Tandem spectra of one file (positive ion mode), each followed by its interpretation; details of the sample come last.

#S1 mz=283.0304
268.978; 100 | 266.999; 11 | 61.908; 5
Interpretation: Likely inorganic or metal-containing ion. A better scan would help confirm this. It comes off at 14.9 min.

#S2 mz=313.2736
57.071; 100 (C4H9+) | 71.086; 77 (C5H11+) | 313.273; 53 (C19H37O3+ (precursor)) | 85.102; 45 (C6H13+) | 95.086; 38 (C7H11+) |
57.034; 37 (C3H5O+) | 83.086; 26 (C6H11+) | 81.070; 26 (C6H9+) | 69.070; 19 (C5H9+) | 109.102; 17 (C8H13+) |
67.055; 16 (C5H7+) | 97.102; 14 (C7H13+) | 55.055; 13 (C4H7+) | 257.248; 10 (C16H33O2+ (loss of C3H4O))
Interpretation: Likely the lipid MG 16:0 (C19H38O4, [M+H-H2O]+). It comes off at 15.0 min.

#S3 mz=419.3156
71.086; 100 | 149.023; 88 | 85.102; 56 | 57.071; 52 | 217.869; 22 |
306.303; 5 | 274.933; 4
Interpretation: Formula candidates: C26H43O4+ (62% of fragment height). The first would be C26H42O4 as [M+H]+. If C26H43O4+: fragment formulas: 149.023 C8H5O3+, 85.102 C6H13+, 71.086 C5H11+, 57.071 C4H9+. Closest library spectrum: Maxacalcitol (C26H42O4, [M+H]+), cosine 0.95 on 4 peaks; too weak to name it. It comes off at 15.0 min.

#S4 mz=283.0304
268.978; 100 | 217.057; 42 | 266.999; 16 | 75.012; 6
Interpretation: Likely inorganic or metal-containing ion. A better scan would help confirm this. It comes off at 15.0 min.

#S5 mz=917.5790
551.266; 100 (C33H35N4O4+) | 565.246; 55 (C33H33N4O5+) | 503.243; 51 (C31H35O6+) | 579.259; 47 | 639.280; 38 |
552.271; 29 | 465.228; 26 (C28H33O6+) | 607.250; 19 | 537.248; 18 (C29H35N3O7+•) | 521.253; 17 (C29H35N3O6+•) |
303.343; 16 | 479.241; 15 | 303.308; 12 | 547.234; 11 (C33H31N4O4+)
Interpretation: Ion formula probably C56H77N4O7+. It comes off at 15.0 min.
Ranked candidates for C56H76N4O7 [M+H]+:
  C=Cc1c(C)c2cc3nc(c4c5nc(cc6[nH]c(cc1[nH]2)c(C)c6CC)C(C)=C5C(=O)OC4(OC)C(=O)OC)C(CCC(=O)OCC=C(C)CCCC(C)CCCC(C)CCCC(C)C)C3C, p=27%
  C=Cc1c2[nH]c(c1C)C=C1N=C(C(=C(O)C(=O)OC)C3=NC(=CC4=NC(=C2)C(C)=C4CC)C(C)=C3C(=O)OC)C(CCC(=O)OCC=C(C)CCCC(C)CCCC(C)CCCC(C)C)C1C, p=4%
  other, p=69%

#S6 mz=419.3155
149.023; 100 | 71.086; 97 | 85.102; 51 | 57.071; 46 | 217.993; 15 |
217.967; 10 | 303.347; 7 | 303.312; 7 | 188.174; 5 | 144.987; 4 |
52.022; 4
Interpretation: Formula candidates: C26H43O4+ (52% of fragment height). The first would be C26H42O4 as [M+H]+. If C26H43O4+: peaks explained: 149.023 C8H5O3+, 85.102 C6H13+, 71.086 C5H11+, 57.071 C4H9+. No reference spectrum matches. It comes off at 15.0 min.

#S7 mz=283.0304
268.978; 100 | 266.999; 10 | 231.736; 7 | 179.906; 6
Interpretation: Likely inorganic or metal-containing ion. It comes off at 15.1 min.

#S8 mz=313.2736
57.071; 100 (C4H9+) | 71.086; 77 (C5H11+) | 313.273; 60 (C19H37O3+ (precursor)) | 85.102; 42 (C6H13+) | 57.034; 37 (C3H5O+) |
95.086; 31 (C7H11+) | 83.086; 21 (C6H11+) | 69.071; 20 (C5H9+) | 109.102; 20 (C8H13+) | 81.071; 20 (C6H9+) |
67.055; 13 (C5H7+) | 97.101; 11 (C7H13+) | 55.055; 9 (C4H7+) | 123.117; 8 (C9H15+)
Interpretation: Likely the lipid MG 16:0 (C19H38O4, [M+H-H2O]+). It comes off at 15.1 min.

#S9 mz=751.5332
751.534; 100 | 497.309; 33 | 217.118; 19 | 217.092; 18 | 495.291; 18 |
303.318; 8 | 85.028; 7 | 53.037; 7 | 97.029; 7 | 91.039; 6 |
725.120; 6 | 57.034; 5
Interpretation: Small ions: 97.029 C5H5O2+, 91.039 C3H7O3+, 85.028 C4H5O2+. No formula scored well. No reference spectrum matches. It comes off at 15.2 min.

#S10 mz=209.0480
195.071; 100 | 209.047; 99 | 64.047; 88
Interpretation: Likely inorganic or metal-containing ion. A better scan would help confirm this. It comes off at 15.2 min.

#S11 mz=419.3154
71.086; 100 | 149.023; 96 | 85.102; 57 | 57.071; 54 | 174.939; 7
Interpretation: Formula candidates: C26H43O4+ (73% of fragment height). The first would be C26H42O4 as [M+H]+. If C26H43O4+: assigned ions: 149.023 C8H5O3+, 85.102 C6H13+, 71.086 C5H11+, 57.071 C4H9+. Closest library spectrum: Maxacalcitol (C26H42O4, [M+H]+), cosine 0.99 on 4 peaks; too weak to name it. It comes off at 15.2 min.

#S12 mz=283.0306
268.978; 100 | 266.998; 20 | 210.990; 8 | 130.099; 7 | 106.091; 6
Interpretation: Likely inorganic or metal-containing ion. A better scan would help confirm this. It comes off at 15.3 min.

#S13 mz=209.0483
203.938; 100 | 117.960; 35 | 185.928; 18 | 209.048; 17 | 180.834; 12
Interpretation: Likely inorganic or metal-containing ion. A better scan would help confirm this. It comes off at 15.3 min.

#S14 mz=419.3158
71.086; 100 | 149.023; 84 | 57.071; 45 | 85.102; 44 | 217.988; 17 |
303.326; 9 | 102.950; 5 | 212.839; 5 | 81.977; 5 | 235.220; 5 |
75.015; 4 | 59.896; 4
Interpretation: Small ions: 149.023 C8H5O3+, 85.102 C6H13+, 71.086 C5H11+. No formula scored well. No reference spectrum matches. It comes off at 15.3 min.

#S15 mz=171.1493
89.071; 100 (C3H9N2O+ (loss of C6H10)) | 171.149; 91 (C9H19N2O+ (precursor)) | 72.045; 87 (C3H6NO+ (loss of C6H13N)) | 83.086; 24 (C6H11+ (loss of C3H8N2O)) | 148.977; 14 |
55.055; 11 (C4H7+) | 130.967; 5 | 89.940; 4 | 107.951; 3 | 125.961; 3
Interpretation: Ion C9H19N2O+, likely [M+H]+ of C9H18N2O; structure open. It comes off at 15.4 min.
Ranked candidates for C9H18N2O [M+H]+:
  3-Cyclohexyl-1,1-dimethylurea, CN(C)C(=O)NC1CCCCC1, p=28%
  other, p=72%

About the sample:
Organism: Synechococcus sp. PCC 7502
MS platform: Q Exactive HF
Preparation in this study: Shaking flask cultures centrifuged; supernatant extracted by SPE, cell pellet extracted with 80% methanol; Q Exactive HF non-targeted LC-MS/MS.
Study design: Twenty cyanobacterial strains were grown in shaking flasks to build reference metabolomes for microbeMASST. Supernatants were extracted by solid phase extraction and cell pellets with 80% methanol, so each strain is measured in two extract types.
Sample metadata: setting: shaking flask culture; extract: solid phase extraction; material: culture supernatant
Data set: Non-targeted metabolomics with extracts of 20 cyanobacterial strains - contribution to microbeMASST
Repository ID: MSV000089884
